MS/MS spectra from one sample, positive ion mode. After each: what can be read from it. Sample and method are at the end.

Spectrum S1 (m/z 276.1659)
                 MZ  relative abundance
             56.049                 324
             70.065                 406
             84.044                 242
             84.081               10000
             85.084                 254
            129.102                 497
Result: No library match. No confident formula. The spectrum may be mixed. Retention time: 885 s. CE 50.

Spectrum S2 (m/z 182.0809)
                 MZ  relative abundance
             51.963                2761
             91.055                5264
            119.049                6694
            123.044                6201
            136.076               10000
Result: Tentatively Tyrosine, NC(Cc1ccc(O)cc1)C(=O)O or a related isomer (C9H11NO3, [M+H]+). Retention time: 885 s. CE 50.
Peak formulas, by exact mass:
- 91.055 = C7H7+ (loss of C2H5NO3)
- 119.049 = C8H7O+ (loss of CH5NO2)
- 123.044 = C7H7O2+ (loss of C2H5NO)
- 136.076 = C8H10NO+ (loss of CH2O2)
Candidates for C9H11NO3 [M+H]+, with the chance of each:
- Tyrosine, NC(Cc1ccc(O)cc1)C(=O)O 37%
- 3-Hydroxyphenylalanine, NC(Cc1cccc(O)c1)C(=O)O 3%
- o-Tyrosine, NC(Cc1ccccc1O)C(=O)O 3%
- something else 57%

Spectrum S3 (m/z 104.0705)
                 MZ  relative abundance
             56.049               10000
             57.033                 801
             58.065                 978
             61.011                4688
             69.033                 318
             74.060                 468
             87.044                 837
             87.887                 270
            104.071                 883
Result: Ion C4H10NO2+, likely [M+H]+ of C4H9NO2; structure open. Retention time: 886 s. CE 50.
Peak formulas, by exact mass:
- 56.049 = C3H6N+ (loss of CH4O2)
- 57.033 = C3H5O+ (loss of CH5NO)
- 58.065 = C3H8N+ (loss of CH2O2)
- 74.060 = C3H8NO+ (loss of CH2O)
- 87.044 = C4H7O2+ (loss of NH3)
- 104.071 = C4H10NO2+ precursor
Candidates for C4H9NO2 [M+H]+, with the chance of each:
- (3-aminooxetan-3-yl)methanol, NC1(CO)COC1 11%
- something else 89%

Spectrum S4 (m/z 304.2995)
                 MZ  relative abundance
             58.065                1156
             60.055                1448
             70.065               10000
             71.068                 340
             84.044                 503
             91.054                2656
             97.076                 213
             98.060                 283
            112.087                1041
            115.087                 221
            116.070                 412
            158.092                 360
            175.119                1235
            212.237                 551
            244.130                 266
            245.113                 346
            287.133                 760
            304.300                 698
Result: Tentatively Benzododecinium, CCCCCCCCCCCC[N+](C)(C)Cc1ccccc1 or a related isomer (C21H38N, [M]+). The spectrum may be mixed. Retention time: 886 s. CE 50.
Peak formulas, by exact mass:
- 58.065 = C3H8N+
- 70.065 = C4H8N+
- 91.054 = C7H7+
- 212.237 = C14H30N+ (loss of C7H8)
- 304.300 = C21H38N+ precursor
Candidates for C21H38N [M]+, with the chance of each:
- Benzododecinium, CCCCCCCCCCCC[N+](C)(C)Cc1ccccc1 67%
- something else 33%

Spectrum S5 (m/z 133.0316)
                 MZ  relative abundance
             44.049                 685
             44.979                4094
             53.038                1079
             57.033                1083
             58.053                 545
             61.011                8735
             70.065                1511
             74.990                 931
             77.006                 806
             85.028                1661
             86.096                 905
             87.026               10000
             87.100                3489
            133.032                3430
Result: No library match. No confident formula. Mass differences fit CH2O2 to 87.026. Small ions: 85.028 C4H5O2+, 57.033 C3H5O+, 53.038 C4H5+. The spectrum may be mixed. Retention time: 886 s. CE 50.

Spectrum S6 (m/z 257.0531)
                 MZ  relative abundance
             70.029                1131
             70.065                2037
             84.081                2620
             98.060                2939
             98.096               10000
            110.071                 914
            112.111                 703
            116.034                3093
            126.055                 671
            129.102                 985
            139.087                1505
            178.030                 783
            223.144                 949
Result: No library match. Tentative formulas, best first: C6H14N2O7P+ (72% of fragment height). Mass differences fit C2H8NO4P to 116.034. Small ions: 126.055 C6H8NO2+, 116.034 C4H6NO3+, 110.071 C5H8N3+, 98.060 C5H8NO+, 70.065 C4H8N+, 70.029 C3H4NO+. The spectrum may be mixed. Retention time: 886 s. CE 50.

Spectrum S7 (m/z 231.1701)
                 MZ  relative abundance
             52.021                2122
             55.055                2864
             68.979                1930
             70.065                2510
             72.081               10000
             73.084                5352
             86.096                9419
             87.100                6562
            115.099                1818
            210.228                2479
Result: Ion C11H23N2O3+, likely [M+H]+ of C11H22N2O3; structure open. Retention time: 886 s. CE 50.
Peak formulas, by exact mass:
- 55.055 = C4H7+
- 70.065 = C4H8N+
- 72.081 = C4H10N+
- 86.096 = C5H12N+
Candidates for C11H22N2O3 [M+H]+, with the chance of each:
- Valylleucine, CC(C)CC(NC(=O)C(N)C(C)C)C(=O)O 13%
- ValylIsoleucine, CCC(C)C(NC(=O)C(N)C(C)C)C(=O)O 9%
- something else 78%

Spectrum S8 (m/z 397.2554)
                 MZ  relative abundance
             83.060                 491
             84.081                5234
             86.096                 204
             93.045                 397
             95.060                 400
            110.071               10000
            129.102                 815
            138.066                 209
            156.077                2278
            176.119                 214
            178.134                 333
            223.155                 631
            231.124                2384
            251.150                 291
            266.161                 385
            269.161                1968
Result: Tentatively CC(C)CC(NC(=O)C(Cc1cnc[nH]1)NC(=O)C(N)CCCCN)C(=O)O or a related isomer (C18H32N6O4, [M+H]+). Class: Polypeptides. Retention time: 886 s. CE 50.
Peak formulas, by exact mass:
- 83.060 = C4H7N2+
- 84.081 = C5H10N+
- 95.060 = C5H7N2+
- 110.071 = C5H8N3+
- 129.102 = C6H13N2O+
- 156.077 = C6H10N3O2+
- 223.155 = C11H19N4O+
- 269.161 = C12H21N4O3+

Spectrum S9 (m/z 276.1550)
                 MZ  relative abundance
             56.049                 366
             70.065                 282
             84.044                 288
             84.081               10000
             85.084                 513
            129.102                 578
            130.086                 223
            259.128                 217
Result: Tentatively lysylglutamic acid, NCCCCC(N)C(=O)NC(CCC(=O)O)C(=O)O or a related isomer (C11H21N3O5, [M+H]+). Retention time: 886 s. CE 50.
Peak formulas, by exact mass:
- 84.081 = C5H10N+
- 129.102 = C6H13N2O+
Candidates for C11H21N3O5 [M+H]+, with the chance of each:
- lysylglutamic acid, NCCCCC(N)C(=O)NC(CCC(=O)O)C(=O)O 54%
- gamma-Glutamyllysine, NCCCCC(NC(=O)CCC(N)C(=O)O)C(=O)O 3%
- something else 43%

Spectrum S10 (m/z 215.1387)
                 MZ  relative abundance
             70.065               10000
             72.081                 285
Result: Likely H-Pro-Val-OH, CC(C)C(NC(=O)C1CCCN1)C(=O)O or a close isomer (C10H18N2O3, [M+H]+). Class: Carboxylic acids and derivatives. Retention time: 887 s. CE 50.
Peak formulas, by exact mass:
- 70.065 = C4H8N+
Candidates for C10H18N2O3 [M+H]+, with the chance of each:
- H-Pro-Val-OH, CC(C)C(NC(=O)C1CCCN1)C(=O)O 78%
- something else 22%

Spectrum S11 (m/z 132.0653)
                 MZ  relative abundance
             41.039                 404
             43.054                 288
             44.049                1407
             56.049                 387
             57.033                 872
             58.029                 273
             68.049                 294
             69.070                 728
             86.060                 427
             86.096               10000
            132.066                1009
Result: The ion is C5H10NO3+. Much of the strong signal is not assigned to this ion. The spectrum may be mixed. Retention time: 887 s. CE 50.

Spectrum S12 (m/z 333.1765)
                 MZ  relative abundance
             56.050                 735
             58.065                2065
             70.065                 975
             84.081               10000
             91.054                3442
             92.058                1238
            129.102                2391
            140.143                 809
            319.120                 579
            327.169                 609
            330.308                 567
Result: Ion C13H25N4O6+, likely [M+H]+ of C13H24N4O6; structure open. The spectrum may be mixed. Retention time: 887 s. CE 50.
Peak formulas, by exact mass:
- 56.050 = C3H6N+
- 58.065 = C3H8N+
- 70.065 = C4H8N+
- 84.081 = C5H10N+
- 91.054 = C7H7+
- 129.102 = C6H13N2O+
- 140.143 = C9H18N+

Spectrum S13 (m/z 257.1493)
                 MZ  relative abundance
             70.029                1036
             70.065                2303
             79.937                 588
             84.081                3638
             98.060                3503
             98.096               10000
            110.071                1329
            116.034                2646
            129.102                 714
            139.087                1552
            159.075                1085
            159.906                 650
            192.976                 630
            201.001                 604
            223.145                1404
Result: Tentative composition C12H21N2O4+. The spectrum may be mixed. Retention time: 887 s. CE 50.
Peak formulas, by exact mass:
- 70.029 = C3H4NO+
- 70.065 = C4H8N+
- 84.081 = C5H10N+
- 98.060 = C5H8NO+
- 98.096 = C6H12N+
- 116.034 = C4H6NO3+
- 129.102 = C6H13N2O+
- 139.087 = C7H11N2O+
- 159.075 = C6H11N2O3+ (loss of C6H10O)

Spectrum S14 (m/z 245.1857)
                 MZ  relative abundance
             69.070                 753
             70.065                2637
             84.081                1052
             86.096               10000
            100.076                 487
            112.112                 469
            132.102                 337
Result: Tentatively H-Leu-Ile-OH, CCC(C)C(NC(=O)C(N)CC(C)C)C(=O)O or a related isomer (C12H24N2O3, [M+H]+). Class: Carboxylic acids and derivatives. Retention time: 888 s. CE 50.
Peak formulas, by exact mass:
- 69.070 = C5H9+
- 70.065 = C4H8N+
- 84.081 = C5H10N+
- 86.096 = C5H12N+
- 100.076 = C5H10NO+
- 112.112 = C7H14N+

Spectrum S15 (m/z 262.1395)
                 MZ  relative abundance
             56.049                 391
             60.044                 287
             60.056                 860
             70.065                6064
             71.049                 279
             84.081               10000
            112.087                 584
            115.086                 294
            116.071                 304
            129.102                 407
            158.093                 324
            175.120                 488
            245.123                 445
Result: Tentatively Alpha-Aspartyl-lysine, NCCCCC(NC(=O)C(N)CC(=O)O)C(=O)O or a related isomer (C10H19N3O5, [M+H]+). Class: Carboxylic acids and derivatives. Retention time: 888 s. CE 50.
Peak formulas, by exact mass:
- 70.065 = C4H8N+
- 84.081 = C5H10N+
- 112.087 = C5H10N3+
- 129.102 = C6H13N2O+

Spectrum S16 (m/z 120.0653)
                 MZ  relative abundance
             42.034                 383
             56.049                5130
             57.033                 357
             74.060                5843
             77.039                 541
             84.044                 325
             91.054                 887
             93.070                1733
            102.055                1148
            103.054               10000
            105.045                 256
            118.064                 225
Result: The ion is C4H10NO3+. Class: Carboxylic acids and derivatives. Retention time: 888 s. CE 50.
Peak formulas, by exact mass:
- 56.049 = C3H6N+ (loss of CH2O2 + H2O)
- 74.060 = C3H8NO+ (loss of CH2O2)
- 102.055 = C4H8NO2+ (loss of H2O)

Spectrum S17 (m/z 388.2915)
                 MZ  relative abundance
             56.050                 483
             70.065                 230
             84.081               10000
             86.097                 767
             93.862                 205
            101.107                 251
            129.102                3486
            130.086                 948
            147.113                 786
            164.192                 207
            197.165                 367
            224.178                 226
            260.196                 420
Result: Ion C18H38N5O4+, likely [M+H]+ of C18H37N5O4; structure open. Retention time: 888 s. CE 50.
Peak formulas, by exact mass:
- 56.050 = C3H6N+
- 84.081 = C5H10N+
- 86.097 = C5H12N+
- 129.102 = C6H13N2O+
- 130.086 = C6H12NO2+
- 147.113 = C6H15N2O2+
- 260.196 = C12H26N3O3+
Candidates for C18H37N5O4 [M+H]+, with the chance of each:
- lysylleucyllysine, CC(C)CC(NC(=O)C(N)CCCCN)C(=O)NC(CCCCN)C(=O)O 13%
- leucyllysyllysine, CC(C)CC(N)C(=O)NC(CCCCN)C(=O)NC(CCCCN)C(=O)O 4%
- lysylisoleucyllysine, CCC(C)C(NC(=O)C(N)CCCCN)C(=O)NC(CCCCN)C(=O)O 4%
- something else 79%

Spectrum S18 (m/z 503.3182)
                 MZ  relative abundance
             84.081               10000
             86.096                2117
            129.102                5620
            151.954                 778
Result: The ion is C22H43N6O7+. Class: Polypeptides. A better scan would help confirm this. Retention time: 889 s. CE 50.
Peak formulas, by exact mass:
- 84.081 = C5H10N+
- 86.096 = C5H12N+
- 129.102 = C6H13N2O+

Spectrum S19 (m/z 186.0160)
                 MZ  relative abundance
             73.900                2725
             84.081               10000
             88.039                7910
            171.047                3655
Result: The ion is C5H9KNO4+. Another ion of the same compound would help confirm this. Much of the strong signal is not assigned to this ion. Retention time: 889 s. CE 50.

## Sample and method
Organism or sample type: Escherichia coli
MS platform: Thermo Orbitrap Exploris 240
Time: 0 h
Strain: clinical isolate
Material: culture supernatant
Treatment: untreated growth control
Dataset: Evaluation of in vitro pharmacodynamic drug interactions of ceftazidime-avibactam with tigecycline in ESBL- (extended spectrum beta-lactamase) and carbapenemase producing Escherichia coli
